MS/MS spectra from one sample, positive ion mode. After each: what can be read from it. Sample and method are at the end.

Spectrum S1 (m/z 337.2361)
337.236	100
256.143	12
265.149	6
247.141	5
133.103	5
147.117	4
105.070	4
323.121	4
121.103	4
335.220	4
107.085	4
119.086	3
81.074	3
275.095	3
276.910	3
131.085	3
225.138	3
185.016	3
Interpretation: Ion formula C18H34NaO4+; adduct and structure open. This ion alone may not settle the call. RT 6.0 min.

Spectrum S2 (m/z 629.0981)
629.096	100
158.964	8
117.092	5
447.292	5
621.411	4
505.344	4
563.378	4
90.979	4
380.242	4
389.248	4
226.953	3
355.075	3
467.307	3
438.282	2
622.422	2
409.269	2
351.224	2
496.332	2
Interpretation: Reads as inorganic or metal-containing ion. A better scan would help confirm this. RT 11.0 min.

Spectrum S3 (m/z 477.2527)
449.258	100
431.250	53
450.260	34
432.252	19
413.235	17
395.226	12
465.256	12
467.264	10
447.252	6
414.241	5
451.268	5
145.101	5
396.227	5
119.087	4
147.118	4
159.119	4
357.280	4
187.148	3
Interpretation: Losses from the precursor: CO to 449.258, CH2O2 to 431.250. Formula: undetermined. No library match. RT 5.8 min.

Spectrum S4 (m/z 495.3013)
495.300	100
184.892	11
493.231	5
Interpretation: Tentative composition C33H39N2O2+. A better scan would help confirm this. RT 9.5 min.

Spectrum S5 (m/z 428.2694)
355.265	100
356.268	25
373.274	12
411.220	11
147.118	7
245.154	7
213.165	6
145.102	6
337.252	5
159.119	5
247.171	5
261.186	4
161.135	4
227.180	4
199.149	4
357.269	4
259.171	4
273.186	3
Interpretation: Fragments with one fitting formula: 147.118 C11H15+, 145.102 C11H13+. Formula: undetermined. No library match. RT 5.6 min.

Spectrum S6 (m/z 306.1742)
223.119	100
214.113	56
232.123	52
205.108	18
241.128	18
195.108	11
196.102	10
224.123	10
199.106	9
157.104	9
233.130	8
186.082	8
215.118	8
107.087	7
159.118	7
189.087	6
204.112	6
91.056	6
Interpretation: Fragments with one fitting formula: 159.118 C12H15+, 107.087 C8H11+, 91.056 C7H7+. Formula: undetermined. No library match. RT 5.6 min.

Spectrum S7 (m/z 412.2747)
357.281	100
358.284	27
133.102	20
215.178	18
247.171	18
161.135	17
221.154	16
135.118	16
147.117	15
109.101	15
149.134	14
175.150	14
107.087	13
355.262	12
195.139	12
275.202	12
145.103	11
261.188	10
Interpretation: Fragments with one fitting formula: 161.135 C12H17+, 149.134 C11H17+, 145.103 C11H13+, 135.118 C10H15+, 133.102 C10H13+, 107.087 C8H11+. Formula: undetermined. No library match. RT 6.4 min.

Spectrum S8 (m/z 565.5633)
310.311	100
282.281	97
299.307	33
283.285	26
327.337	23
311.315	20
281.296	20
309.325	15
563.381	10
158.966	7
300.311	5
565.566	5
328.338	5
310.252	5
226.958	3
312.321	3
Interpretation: [M+H]+ of C36H72N2O2; probably N-[2-(hexadecanoylamino)ethyl]octadecanamide, CCCCCCCCCCCCCCCCCC(=O)NCCNC(=O)CCCCCCCCCCCCCCC or a near isomer. RT 10.2 min.
Structure candidates for C36H72N2O2 [M+H]+, most likely first: N-[2-(hexadecanoylamino)ethyl]octadecanamide, CCCCCCCCCCCCCCCCCC(=O)NCCNC(=O)CCCCCCCCCCCCCCC: 73% | something else: 27%
Assigned peaks: m/z 281.296 C18H37N2+ | m/z 282.281 C18H36NO+ | m/z 299.307 C18H39N2O+ | m/z 310.311 C20H40NO+ | m/z 327.337 C20H43N2O+ | m/z 565.566 precursor

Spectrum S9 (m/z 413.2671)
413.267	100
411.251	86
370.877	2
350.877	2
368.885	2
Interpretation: Tentative composition C24H38NaO4+. A better scan would help confirm this. RT 6.1 min.

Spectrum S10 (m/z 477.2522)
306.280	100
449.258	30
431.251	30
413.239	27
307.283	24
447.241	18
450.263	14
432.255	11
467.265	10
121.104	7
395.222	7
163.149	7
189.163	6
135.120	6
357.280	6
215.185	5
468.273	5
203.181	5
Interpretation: Losses from the precursor: CO to 449.258, CH2O2 to 431.251, CH2O2 + H2O to 413.239. Formula: undetermined. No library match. RT 6.5 min.

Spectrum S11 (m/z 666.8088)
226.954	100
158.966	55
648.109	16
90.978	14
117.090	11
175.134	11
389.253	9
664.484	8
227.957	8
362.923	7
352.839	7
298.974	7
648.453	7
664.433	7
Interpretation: Reads as inorganic or metal-containing ion. RT 11.5 min.

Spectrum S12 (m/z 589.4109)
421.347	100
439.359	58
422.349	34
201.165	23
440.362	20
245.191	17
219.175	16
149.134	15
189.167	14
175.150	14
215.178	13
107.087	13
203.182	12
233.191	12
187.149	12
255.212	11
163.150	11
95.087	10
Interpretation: C35H57O7+; most likely C35H56O7 as [M+H]+. No structure assigned. RT 5.8 min.
Assigned peaks: m/z 95.087 C7H11+ | m/z 107.087 C8H11+ | m/z 149.134 C11H17+ | m/z 163.150 C12H19+ | m/z 175.150 C13H19+ | m/z 187.149 C14H19+ | m/z 189.167 C14H21+ | m/z 201.165 C15H21+ | m/z 203.182 C15H23+ | m/z 219.175 C15H23O+ | m/z 233.191 C16H25O+ | m/z 245.191 C17H25O+ | m/z 255.212 C19H27+ | m/z 421.347 C30H45O+ | m/z 439.359 C30H47O2+

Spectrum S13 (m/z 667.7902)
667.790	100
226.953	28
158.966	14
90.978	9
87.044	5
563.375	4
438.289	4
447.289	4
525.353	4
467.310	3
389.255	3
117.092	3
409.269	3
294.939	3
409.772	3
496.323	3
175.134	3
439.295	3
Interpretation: Reads as inorganic or metal-containing ion. A better scan would help confirm this. RT 11.5 min.

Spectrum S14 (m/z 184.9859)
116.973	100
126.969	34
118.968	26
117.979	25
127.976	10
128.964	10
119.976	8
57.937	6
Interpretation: Reads as inorganic or metal-containing ion. RT 11.4 min.

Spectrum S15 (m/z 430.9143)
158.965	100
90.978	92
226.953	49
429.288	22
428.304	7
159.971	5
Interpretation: Likely salt cluster ion: C6H6O12Na7+. RT 11.5 min.

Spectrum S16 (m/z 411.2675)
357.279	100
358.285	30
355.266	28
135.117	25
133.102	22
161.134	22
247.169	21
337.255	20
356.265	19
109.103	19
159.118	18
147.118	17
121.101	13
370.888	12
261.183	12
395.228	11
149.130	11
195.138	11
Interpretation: Fragments with one fitting formula: 161.134 C12H17+, 159.118 C12H15+, 147.118 C11H15+, 133.102 C10H13+, 109.103 C8H13+. Formula: undetermined. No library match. RT 6.4 min.

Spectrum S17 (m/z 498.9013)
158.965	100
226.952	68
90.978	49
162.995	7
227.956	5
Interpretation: Likely salt cluster ion: C7H3O10F6Na6+. RT 11.4 min.

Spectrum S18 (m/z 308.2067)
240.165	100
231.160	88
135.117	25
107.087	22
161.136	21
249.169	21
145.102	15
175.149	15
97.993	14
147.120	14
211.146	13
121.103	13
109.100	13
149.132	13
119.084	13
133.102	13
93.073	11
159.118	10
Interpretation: Fragments with one fitting formula: 145.102 C11H13+, 121.103 C9H13+, 107.087 C8H11+. Formula: undetermined. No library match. RT 7.6 min.

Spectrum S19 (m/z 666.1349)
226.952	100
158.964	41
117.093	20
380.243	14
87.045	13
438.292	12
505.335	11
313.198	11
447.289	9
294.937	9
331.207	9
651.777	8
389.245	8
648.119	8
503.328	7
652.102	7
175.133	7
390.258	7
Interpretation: Fragments with one fitting formula: 117.093 C6H13O2+, 87.045 C4H7O2+. Formula: undetermined. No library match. RT 11.5 min.

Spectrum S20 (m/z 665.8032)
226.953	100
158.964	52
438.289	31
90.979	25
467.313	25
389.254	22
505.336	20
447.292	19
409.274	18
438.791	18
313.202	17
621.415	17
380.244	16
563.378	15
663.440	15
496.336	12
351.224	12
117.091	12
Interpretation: Reads as inorganic or metal-containing ion. A better scan would help confirm this. RT 11.6 min.

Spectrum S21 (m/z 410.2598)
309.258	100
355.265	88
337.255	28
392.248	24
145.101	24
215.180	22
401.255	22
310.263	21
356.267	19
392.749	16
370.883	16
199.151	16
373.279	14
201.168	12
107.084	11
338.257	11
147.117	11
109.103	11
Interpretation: Fragments with one fitting formula: 109.103 C8H13+. Formula: undetermined. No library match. RT 6.1 min.

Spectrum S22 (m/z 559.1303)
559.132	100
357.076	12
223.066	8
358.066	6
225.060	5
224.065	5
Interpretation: Reads as siloxane background ion. A better scan would help confirm this. RT 8.7 min.

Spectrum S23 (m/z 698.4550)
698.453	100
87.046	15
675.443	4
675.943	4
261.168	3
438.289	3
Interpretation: Reads as siloxane background ion. A better scan would help confirm this. RT 9.7 min.

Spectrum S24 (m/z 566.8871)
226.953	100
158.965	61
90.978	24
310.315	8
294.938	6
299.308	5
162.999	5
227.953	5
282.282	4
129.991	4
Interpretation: Reads as inorganic or metal-containing ion. RT 11.5 min.

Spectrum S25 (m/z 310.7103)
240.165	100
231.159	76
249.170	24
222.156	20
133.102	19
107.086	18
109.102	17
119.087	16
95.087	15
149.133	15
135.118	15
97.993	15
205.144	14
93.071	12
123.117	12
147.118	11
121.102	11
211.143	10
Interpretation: Fragments with one fitting formula: 109.102 C8H13+, 107.086 C8H11+, 95.087 C7H11+, 93.071 C7H9+. Formula: undetermined. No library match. RT 7.6 min.

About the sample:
Sample origin: Mus musculus
Instrument: maXis
Preparation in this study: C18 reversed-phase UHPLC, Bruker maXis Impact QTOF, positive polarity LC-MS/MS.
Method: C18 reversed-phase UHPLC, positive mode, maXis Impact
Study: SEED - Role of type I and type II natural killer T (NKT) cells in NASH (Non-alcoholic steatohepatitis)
